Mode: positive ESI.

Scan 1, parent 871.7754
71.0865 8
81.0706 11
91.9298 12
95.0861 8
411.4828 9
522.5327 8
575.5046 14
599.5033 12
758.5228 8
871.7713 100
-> Tentative composition C54H104NaO6+. Elutes at 17.2 min.
Peaks:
  71.0865 = C5H11+
  81.0706 = C6H9+
  95.0861 = C7H11+
  599.5033 = C37H68NaO4+
  871.7713 = precursor

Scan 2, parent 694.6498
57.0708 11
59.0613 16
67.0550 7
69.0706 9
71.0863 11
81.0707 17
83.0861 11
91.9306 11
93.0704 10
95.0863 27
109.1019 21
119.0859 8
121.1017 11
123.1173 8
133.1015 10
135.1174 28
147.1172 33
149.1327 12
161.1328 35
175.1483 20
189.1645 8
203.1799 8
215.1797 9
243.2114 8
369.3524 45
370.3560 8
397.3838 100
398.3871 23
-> Likely SE 29:1/18:2, CCCCCC=CCC=CCCCCCCCC(=O)OC1CCC2(C)C(=CCC3C2CCC2(C)C(C(C)CCC(CC)C(C)C)CCC32)C1 or a close isomer (C47H80O2, [M+NH4]+). Likely class: Steroids and steroid derivatives. Elutes at 17.3 min.
Possible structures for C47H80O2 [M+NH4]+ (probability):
  SE 29:1/18:2, CCCCCC=CCC=CCCCCCCCC(=O)OC1CCC2(C)C(=CCC3C2CCC2(C)C(C(C)CCC(CC)C(C)C)CCC32)C1, p=43%
  CCCCCC1CC1CC1CC1CCCCCCCC(=O)OC1CCC2(C)C(=CCC3C2CCC2(C)C(C(C)CCCC(C)C)CCC32)C1, p=9%
  CCCCCCCCCC=CC=CCCCCCC(=O)OC1CCC2(C)C(=CCC3C2CCC2(C)C(C(C)CCC(C)C(C)C)CCC32)C1, p=4%
  something else, p=44%
Peaks:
  57.0708 = C4H9+
  67.0550 = C5H7+
  69.0706 = C5H9+
  71.0863 = C5H11+
  81.0707 = C6H9+
  83.0861 = C6H11+
  93.0704 = C7H9+
  95.0863 = C7H11+
  109.1019 = C8H13+
  119.0859 = C9H11+
  121.1017 = C9H13+
  123.1173 = C9H15+
  133.1015 = C10H13+
  135.1174 = C10H15+
  147.1172 = C11H15+
  149.1327 = C11H17+
  161.1328 = C12H17+
  175.1483 = C13H19+
  189.1645 = C14H21+
  203.1799 = C15H23+
  215.1797 = C16H23+
  243.2114 = C18H27+
  369.3524 = C27H45+
  397.3838 = C29H49+

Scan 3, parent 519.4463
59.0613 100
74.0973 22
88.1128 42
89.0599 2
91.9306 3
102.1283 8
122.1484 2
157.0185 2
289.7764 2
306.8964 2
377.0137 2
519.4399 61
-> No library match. Formula: undetermined. Low-mass fragments fit 102.1283 C6H16N+, 88.1128 C5H14N+, 74.0973 C4H12N+, 59.0613 C2H7N2+. Elutes at 17.2 min.

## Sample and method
Organism: Homo sapiens
Acquired on: Q-Exactive
Preparation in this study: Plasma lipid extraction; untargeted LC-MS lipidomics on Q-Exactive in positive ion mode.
Method: positive mode LC-MS, Q-Exactive
Material: plasma
Clinical group: early-stage lung cancer
Title: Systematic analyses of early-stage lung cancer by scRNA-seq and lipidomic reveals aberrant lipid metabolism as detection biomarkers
